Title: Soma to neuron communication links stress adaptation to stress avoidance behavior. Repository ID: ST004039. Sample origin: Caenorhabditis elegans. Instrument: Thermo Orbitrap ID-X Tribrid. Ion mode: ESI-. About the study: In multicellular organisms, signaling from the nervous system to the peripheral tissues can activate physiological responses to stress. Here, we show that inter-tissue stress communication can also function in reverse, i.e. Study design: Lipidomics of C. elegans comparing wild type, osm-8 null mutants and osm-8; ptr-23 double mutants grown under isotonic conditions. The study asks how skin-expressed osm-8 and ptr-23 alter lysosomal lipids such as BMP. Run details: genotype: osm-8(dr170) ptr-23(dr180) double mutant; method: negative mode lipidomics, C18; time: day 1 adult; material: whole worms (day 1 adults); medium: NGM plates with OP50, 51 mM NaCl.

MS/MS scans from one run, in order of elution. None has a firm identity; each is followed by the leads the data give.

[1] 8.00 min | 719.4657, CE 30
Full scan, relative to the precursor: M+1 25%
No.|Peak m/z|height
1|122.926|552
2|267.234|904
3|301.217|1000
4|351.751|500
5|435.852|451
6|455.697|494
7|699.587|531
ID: Tentative composition C41H68O8P-. A better scan would help confirm this. Much of the strong signal is not assigned to this ion.

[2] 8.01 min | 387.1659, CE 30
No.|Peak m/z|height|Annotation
1|59.014|1000|C2H3O2-
2|62.936|198|
3|113.060|264|C6H9O2-
4|143.072|230|C7H11O3-
5|279.097|184|
6|322.048|192|
ID: Tentative composition C18H27O9-. A better scan would help confirm this. Confidence 0.83. The spectrum may be mixed.

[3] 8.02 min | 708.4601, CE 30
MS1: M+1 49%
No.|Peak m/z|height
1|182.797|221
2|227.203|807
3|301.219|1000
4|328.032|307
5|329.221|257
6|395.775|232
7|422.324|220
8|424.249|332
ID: The ion is C39H67NO8P-.

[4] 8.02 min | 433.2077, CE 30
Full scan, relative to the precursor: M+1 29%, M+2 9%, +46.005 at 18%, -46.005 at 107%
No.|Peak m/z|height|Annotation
1|57.035|213|C3H5O-
2|59.014|1000|C2H3O2-
3|76.054|199|
4|87.009|290|C3H3O3-
5|97.066|174|C6H9O-
6|128.056|190|
ID: Tentative composition C20H33O10-. Confidence 0.68.

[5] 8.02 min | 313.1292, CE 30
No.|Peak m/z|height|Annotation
1|59.014|1000|C2H3O2-
2|87.009|178|C3H3O3-
3|91.022|331|
4|255.198|166|
5|295.230|177|
ID: Tentative composition C15H21O7-. A better scan would help confirm this. Confidence 0.83. The spectrum may be mixed.

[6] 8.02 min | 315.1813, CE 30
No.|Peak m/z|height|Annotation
1|59.014|1000|C2H3O2-
2|62.896|155|
3|87.009|437|C3H3O3-
4|99.045|128|C5H7O2-
5|103.849|131|
6|117.020|147|C4H5O4- (loss of C12H22O2)
7|315.183|298|C16H27O6- (precursor)
ID: The ion is C16H27O6-. A better scan would help confirm this. Confidence 0.97. The spectrum may be mixed.

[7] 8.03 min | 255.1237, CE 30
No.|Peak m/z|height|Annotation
1|59.014|475|C2H3O2- (loss of C11H16O3)
2|87.009|1000|C3H3O3- (loss of C10H16O2)
3|174.015|448|
4|255.125|785|C13H19O5- (precursor)
ID: Tentative composition C13H19O5-. Confidence 0.72. The spectrum may be mixed.

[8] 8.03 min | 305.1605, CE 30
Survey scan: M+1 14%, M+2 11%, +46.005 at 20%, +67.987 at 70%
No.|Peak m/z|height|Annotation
1|57.035|188|C3H5O-
2|59.014|1000|C2H3O2-
3|202.182|164|
4|258.764|152|
5|262.286|152|
6|288.166|167|
ID: Tentative composition C14H25O7-. Confidence 0.60.

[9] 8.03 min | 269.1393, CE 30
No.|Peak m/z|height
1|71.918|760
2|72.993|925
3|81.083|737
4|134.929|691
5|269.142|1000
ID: Tentative composition C14H21O5-. A better scan would help confirm this. The spectrum may be mixed.

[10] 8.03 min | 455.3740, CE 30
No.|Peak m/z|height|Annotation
1|59.014|1000|C2H3O2-
2|246.252|255|
3|261.928|248|
4|379.357|289|C25H47O2- (loss of C2H4O3)
ID: Tentative composition C27H51O5-. Confidence 0.66. The spectrum may be mixed.

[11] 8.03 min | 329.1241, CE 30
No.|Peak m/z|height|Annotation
1|59.014|1000|C2H3O2-
2|87.009|291|C3H3O3-
3|143.072|284|C7H11O3- (loss of C8H10O5)
4|307.727|164|
ID: Tentative composition C15H21O8-. A better scan would help confirm this. Confidence 0.85. The spectrum may be mixed.

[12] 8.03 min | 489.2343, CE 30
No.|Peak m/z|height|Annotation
1|59.014|1000|C2H3O2-
2|81.877|292|
3|87.009|354|C3H3O3-
4|335.272|361|
5|343.665|291|
ID: The ion is C23H37O11-. A better scan would help confirm this. Confidence 0.95. The spectrum may be mixed.

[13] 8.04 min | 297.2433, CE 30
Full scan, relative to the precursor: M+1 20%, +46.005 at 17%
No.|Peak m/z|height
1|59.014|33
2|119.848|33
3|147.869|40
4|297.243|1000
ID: Tentative composition C18H33O3-.

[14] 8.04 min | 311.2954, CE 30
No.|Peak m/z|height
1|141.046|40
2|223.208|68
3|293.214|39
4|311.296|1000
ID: Tentative composition C20H39O2-. Possibly formed in the source. The spectrum may be mixed.

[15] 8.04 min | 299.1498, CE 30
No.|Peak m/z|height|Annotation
1|59.014|893|C2H3O2-
2|87.009|619|C3H3O3-
3|299.150|1000|C15H23O6- (precursor)
ID: Tentative composition C15H23O6-. Confidence 0.81. The spectrum may be mixed.

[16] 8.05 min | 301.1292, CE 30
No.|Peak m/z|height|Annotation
1|59.014|1000|C2H3O2-
2|87.009|178|C3H3O3-
3|121.030|183|C7H5O2- (loss of C7H16O5)
4|301.128|189|C14H21O7- (precursor)
ID: Tentative composition C14H21O7-. Confidence 0.68. The spectrum may be mixed.

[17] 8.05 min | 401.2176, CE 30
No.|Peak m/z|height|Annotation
1|59.014|1000|C2H3O2-
2|71.105|143|
3|201.256|143|
4|316.078|154|
ID: Tentative composition C20H33O8-. Confidence 0.89. The spectrum may be mixed.

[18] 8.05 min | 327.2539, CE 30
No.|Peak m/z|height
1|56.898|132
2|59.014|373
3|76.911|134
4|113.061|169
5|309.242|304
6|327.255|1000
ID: The ion is C19H35O4-. The spectrum may be mixed.

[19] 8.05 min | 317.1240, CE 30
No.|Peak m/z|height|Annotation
1|57.035|302|C3H5O-
2|59.014|1000|C2H3O2-
3|73.029|169|C3H5O2-
4|87.009|517|C3H3O3-
5|95.050|209|C6H7O-
6|95.119|145|
7|99.045|621|C5H7O2-
8|113.061|141|C6H9O2-
9|140.822|144|
10|257.138|131|
ID: Tentative composition C14H21O8-. Confidence 0.57. The spectrum may be mixed.

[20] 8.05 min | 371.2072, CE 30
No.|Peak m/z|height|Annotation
1|59.014|1000|C2H3O2-
2|66.082|291|
3|87.009|609|C3H3O3-
4|121.034|299|
5|185.016|274|
6|337.275|357|
7|371.209|665|C19H31O7- (precursor)
ID: The ion is C19H31O7-. A better scan would help confirm this. Confidence 0.95. The spectrum may be mixed.

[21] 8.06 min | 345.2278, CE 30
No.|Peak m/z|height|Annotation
1|57.035|141|C3H5O-
2|59.014|1000|C2H3O2-
3|63.980|129|
4|87.009|249|C3H3O3-
5|92.078|152|
6|113.061|193|C6H9O2-
7|125.124|142|
8|177.229|150|
9|265.177|170|
ID: Tentative composition C18H33O6-. Confidence 0.85. The spectrum may be mixed.

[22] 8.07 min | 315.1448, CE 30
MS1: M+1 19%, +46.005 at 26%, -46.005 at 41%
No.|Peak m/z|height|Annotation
1|52.010|123|
2|59.014|1000|C2H3O2-
3|73.934|121|
4|83.985|124|C3O3-•
5|87.009|371|C3H3O3-
6|93.993|119|
7|168.838|155|
8|255.193|137|
9|315.143|238|C15H23O7- (precursor)
ID: Tentative composition C15H23O7-. Confidence 0.57.

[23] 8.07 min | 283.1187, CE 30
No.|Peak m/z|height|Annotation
1|57.035|904|C3H5O-
2|59.014|1000|C2H3O2-
3|83.050|920|C5H7O-
4|104.061|601|
5|239.201|656|
6|283.118|556|C14H19O6- (precursor)
ID: The ion is C14H19O6-. A better scan would help confirm this. Confidence 0.96. The spectrum may be mixed.

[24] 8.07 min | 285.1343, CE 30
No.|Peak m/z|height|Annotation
1|59.014|1000|C2H3O2-
2|87.009|375|C3H3O3- (loss of C11H18O3)
3|267.199|294|
ID: The ion is C14H21O6-. A better scan would help confirm this. Confidence 0.96. The spectrum may be mixed.

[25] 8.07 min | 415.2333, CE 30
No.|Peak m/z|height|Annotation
1|59.014|1000|C2H3O2-
2|87.009|232|C3H3O3-
3|143.071|235|C7H11O3-
4|165.110|127|
5|262.788|136|
ID: Tentative composition C21H35O8-. Confidence 0.90. The spectrum may be mixed.

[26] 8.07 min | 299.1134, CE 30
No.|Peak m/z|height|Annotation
1|59.014|1000|C2H3O2-
2|87.009|675|C3H3O3-
3|119.041|480|
4|213.152|498|
5|281.211|479|
6|299.114|723|C14H19O7- (precursor)
ID: Tentative composition C14H19O7-. Confidence 0.54. The spectrum may be mixed.

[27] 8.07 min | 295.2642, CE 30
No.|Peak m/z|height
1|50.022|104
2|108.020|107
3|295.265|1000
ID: The ion is C19H35O2-. Possibly formed in the source. The spectrum may be mixed.

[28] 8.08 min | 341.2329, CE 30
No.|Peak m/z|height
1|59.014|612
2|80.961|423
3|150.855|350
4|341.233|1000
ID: Tentative composition C19H33O5-. The spectrum may be mixed.

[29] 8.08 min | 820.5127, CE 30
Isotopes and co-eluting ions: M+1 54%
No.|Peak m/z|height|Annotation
1|257.228|224|C19H29-
2|281.248|711|C18H33O2-
3|301.217|1000|C20H29O2-
4|349.238|52|C21H33O4-
5|369.859|59|
6|536.303|119|
7|820.506|260|C45H75NO10P- (precursor)
ID: Likely formula C45H76NO10P ([M-H]-, ion C45H75NO10P-). Likely class: Glycerophospholipids. Confidence 0.74.

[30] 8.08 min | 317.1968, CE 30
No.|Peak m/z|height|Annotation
1|57.975|158|
2|59.014|1000|C2H3O2-
3|87.009|458|C3H3O3-
4|95.050|230|C6H7O-
5|99.045|594|C5H7O2-
6|113.061|258|C6H9O2-
7|197.053|136|
8|250.789|154|
9|257.141|164|
10|317.199|455|C16H29O6- (precursor)
ID: Tentative composition C16H29O6-. Confidence 0.87. The spectrum may be mixed.

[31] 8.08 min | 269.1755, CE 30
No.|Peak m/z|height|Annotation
1|59.014|499|C2H3O2-
2|165.214|489|
3|269.177|1000|C15H25O4- (precursor)
ID: The ion is C15H25O4-. A better scan would help confirm this. Confidence 0.94. The spectrum may be mixed.

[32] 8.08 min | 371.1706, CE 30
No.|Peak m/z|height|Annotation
1|59.014|1000|C2H3O2-
2|71.030|175|
3|87.009|305|C3H3O3-
4|125.061|222|C7H9O2-
5|143.072|224|C7H11O3-
ID: Tentative composition C18H27O8-. Confidence 0.74. The spectrum may be mixed.

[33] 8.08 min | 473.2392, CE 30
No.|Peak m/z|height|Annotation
1|59.014|1000|C2H3O2-
2|87.009|292|C3H3O3-
3|143.072|345|C7H11O3-
ID: Tentative composition C23H37O10-. This ion alone may not settle the call. Confidence 0.78. The spectrum may be mixed.

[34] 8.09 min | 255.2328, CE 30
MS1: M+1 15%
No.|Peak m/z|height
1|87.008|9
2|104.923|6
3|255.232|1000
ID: Tentative composition C16H31O2-. A better scan would help confirm this.
